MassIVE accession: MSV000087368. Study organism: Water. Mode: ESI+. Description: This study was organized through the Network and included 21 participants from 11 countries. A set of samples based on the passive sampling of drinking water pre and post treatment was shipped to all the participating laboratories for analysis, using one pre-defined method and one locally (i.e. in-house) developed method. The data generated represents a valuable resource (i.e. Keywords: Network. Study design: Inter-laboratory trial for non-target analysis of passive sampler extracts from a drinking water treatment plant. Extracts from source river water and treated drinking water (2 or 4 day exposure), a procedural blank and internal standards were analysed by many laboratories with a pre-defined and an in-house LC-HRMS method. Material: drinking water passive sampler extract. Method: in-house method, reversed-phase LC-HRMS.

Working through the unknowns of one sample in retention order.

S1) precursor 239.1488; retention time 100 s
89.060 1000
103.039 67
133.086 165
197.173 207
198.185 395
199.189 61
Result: [M+H]+ of C10H22O6; best candidate, uncertain: pentaethylene glycol, OCCOCCOCCOCCOCCO.
Possible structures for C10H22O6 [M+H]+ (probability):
- pentaethylene glycol, OCCOCCOCCOCCOCCO (0.57)
- none of these (0.43)

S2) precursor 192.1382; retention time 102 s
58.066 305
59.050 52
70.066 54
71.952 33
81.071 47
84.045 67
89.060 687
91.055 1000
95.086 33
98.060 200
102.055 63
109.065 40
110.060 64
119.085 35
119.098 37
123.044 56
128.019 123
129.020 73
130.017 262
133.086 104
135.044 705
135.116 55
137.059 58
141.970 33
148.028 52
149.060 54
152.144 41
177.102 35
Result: Ion formula probably C12H18NO+. The call may need more than this one scan. Much of the strong signal is not assigned to this ion.

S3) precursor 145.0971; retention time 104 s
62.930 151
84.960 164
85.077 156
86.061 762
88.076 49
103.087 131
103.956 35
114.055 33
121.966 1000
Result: C6H13N2O2+; most likely C6H12N2O2 as [M+H]+. No structure assigned. Much of the strong signal is not assigned to this ion.
